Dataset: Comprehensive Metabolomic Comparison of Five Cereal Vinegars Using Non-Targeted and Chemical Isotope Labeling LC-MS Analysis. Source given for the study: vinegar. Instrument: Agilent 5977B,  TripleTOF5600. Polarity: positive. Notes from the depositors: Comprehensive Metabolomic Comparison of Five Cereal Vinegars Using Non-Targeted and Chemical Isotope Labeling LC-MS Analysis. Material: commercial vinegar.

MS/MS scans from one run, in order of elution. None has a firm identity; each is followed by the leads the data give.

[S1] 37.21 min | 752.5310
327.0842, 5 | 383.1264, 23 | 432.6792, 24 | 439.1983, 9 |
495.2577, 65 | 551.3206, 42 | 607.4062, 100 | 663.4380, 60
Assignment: Ranked ion formulas (unconfirmed): C42H74NO10+, score 0.18.

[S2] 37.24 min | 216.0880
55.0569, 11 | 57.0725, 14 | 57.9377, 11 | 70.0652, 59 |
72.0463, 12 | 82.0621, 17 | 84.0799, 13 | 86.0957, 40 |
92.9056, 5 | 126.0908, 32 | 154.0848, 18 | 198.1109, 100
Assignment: By mass alone: 86.0957 C5H12N+, 84.0799 C5H10N+, 70.0652 C4H8N+. Possible markers: 86.0957 (leucine or isoleucine immonium), 70.0652 (proline immonium).

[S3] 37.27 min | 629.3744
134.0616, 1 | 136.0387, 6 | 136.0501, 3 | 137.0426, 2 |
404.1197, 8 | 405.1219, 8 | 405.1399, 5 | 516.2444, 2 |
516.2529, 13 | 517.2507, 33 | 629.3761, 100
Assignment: Tentative composition C38H50N3O5+. The selected precursor is its M+1 isotope peak.

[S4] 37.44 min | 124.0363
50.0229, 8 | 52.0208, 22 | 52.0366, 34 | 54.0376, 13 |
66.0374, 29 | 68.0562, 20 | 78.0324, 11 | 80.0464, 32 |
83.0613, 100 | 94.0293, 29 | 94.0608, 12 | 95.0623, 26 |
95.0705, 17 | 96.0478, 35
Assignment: Losses from the precursor: CO2 to 80.0464.

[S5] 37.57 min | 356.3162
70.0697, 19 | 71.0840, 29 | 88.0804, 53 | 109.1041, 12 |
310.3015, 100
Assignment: Tentative composition C21H42NO3+.

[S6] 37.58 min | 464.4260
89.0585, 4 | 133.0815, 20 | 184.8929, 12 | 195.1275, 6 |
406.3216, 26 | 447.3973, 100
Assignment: Ranked ion formulas (unconfirmed): C33H54N+, score 0.52.

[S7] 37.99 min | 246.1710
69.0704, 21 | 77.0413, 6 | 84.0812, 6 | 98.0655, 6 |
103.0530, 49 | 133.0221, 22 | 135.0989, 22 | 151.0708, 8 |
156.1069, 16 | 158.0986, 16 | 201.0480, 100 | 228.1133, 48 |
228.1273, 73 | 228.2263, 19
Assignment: By mass alone: 84.0812 C5H10N+, 69.0704 C5H9+.

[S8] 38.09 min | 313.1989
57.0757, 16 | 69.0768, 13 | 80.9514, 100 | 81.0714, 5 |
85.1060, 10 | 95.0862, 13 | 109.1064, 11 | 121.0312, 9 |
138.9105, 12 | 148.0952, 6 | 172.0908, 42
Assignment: Tentative composition C17H29O5+. This spectrum alone may not be enough to confirm it.

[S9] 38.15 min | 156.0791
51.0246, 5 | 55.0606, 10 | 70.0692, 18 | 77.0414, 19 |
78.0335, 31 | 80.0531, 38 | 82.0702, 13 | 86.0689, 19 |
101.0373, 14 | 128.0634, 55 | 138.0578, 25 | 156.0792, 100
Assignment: Losses from the precursor: C6H6 to 78.0335. By mass alone: 78.0335 C5H4N+.

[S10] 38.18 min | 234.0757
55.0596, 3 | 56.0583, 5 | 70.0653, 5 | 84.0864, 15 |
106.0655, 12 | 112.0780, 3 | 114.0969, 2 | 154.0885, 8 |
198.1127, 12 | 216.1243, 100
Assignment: By mass alone: 106.0655 C7H8N+, 70.0653 C4H8N+.

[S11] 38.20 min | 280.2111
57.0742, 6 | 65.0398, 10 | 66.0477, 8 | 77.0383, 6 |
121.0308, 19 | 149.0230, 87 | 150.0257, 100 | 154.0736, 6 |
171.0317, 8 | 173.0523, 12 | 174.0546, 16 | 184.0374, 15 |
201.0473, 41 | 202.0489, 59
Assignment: By mass alone: 77.0383 C6H5+, 65.0398 C5H5+.

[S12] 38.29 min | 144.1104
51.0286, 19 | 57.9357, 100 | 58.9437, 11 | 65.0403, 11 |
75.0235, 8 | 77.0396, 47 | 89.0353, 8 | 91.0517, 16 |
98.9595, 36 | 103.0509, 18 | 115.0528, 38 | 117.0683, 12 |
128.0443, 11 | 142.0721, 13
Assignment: Unknown.

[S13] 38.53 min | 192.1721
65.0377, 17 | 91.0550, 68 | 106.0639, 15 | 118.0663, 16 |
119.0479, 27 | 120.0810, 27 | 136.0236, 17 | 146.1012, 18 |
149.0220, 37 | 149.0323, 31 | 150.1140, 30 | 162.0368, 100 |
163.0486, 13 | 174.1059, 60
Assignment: Not annotated.

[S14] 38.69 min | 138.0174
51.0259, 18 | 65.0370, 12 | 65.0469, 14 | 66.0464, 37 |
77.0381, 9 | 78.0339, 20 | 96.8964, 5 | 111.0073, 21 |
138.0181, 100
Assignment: Losses from the precursor: HCN to 111.0073. By mass alone: 111.0073 C5H3O3+, 78.0339 C5H4N+.

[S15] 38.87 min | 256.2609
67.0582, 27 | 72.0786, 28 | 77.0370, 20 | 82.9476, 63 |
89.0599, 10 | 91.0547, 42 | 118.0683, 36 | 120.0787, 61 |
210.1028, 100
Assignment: No confident match or formula.

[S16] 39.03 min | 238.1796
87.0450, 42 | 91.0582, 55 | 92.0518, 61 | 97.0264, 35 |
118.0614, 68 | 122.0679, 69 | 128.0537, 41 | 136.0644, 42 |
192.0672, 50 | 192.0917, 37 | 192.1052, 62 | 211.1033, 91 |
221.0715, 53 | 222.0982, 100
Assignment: Tentative composition C14H24NO2+. Some main peaks are unassigned, so the spectrum may be mixed.

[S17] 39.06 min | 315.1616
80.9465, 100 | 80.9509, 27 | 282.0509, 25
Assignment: Tentative composition C19H24ClN2+.

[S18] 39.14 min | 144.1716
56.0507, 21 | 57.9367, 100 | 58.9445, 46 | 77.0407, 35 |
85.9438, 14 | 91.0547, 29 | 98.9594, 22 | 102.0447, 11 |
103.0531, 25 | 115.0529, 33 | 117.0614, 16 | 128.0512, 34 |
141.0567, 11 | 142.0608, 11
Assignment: Unassigned.

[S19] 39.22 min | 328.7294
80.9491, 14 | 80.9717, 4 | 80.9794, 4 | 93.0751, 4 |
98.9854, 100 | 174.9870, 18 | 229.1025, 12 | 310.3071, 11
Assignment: Likely inorganic or metal-containing ion.

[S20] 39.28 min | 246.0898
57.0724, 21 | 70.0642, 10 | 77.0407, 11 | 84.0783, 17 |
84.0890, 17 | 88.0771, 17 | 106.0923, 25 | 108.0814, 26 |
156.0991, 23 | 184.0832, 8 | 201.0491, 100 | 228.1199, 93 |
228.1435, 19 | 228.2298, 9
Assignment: By mass alone: 108.0814 C7H10N+, 70.0642 C4H8N+.

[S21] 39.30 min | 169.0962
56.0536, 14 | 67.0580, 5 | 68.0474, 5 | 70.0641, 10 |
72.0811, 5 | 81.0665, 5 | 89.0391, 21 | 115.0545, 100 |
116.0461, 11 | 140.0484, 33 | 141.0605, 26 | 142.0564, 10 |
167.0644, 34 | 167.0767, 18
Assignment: Tentative composition C8H13N2O2+. This spectrum alone may not be enough to confirm it.

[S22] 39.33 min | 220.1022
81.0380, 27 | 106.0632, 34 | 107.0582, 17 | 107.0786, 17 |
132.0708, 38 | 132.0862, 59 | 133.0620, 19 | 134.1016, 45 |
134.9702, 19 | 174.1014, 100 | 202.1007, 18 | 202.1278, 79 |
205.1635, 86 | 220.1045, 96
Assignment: Losses from the precursor: C3H2O3 to 134.1016.

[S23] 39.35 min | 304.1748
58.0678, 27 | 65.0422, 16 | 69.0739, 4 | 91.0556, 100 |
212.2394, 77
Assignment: Tentative composition C14H26NO6+. This spectrum alone may not be enough to confirm it.

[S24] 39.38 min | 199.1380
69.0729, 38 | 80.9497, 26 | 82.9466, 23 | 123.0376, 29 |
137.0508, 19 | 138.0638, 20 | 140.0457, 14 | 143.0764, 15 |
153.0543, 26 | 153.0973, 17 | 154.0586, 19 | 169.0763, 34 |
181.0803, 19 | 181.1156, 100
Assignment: Losses from the precursor: C2H6O to 153.0973, C4H8 to 143.0764.

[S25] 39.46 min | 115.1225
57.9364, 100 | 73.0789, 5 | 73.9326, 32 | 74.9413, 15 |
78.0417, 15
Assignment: Ion C6H15N2+, likely [M+H]+ of C6H14N2; structure open. Some main peaks are unassigned, so the spectrum may be mixed.

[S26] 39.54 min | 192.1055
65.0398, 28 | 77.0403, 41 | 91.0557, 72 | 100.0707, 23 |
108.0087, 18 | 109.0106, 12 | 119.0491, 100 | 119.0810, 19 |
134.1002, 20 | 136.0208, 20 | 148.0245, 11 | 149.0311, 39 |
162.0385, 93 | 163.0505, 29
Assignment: Unassigned.

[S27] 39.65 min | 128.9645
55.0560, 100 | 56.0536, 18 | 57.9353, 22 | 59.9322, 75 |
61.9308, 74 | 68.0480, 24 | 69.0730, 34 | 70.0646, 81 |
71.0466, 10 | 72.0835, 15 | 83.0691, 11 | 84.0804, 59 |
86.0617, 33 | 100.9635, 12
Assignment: No annotation.

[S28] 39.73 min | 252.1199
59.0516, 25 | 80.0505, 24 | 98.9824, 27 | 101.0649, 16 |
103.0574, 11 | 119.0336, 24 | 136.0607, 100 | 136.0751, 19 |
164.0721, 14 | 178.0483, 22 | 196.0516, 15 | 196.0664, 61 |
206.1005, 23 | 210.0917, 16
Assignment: By mass alone: 80.0505 C5H6N+.

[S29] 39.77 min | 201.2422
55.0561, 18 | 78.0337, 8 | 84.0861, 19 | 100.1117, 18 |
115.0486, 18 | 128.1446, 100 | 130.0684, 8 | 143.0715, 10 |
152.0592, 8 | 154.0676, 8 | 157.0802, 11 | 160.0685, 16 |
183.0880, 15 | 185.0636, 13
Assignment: Unassigned.
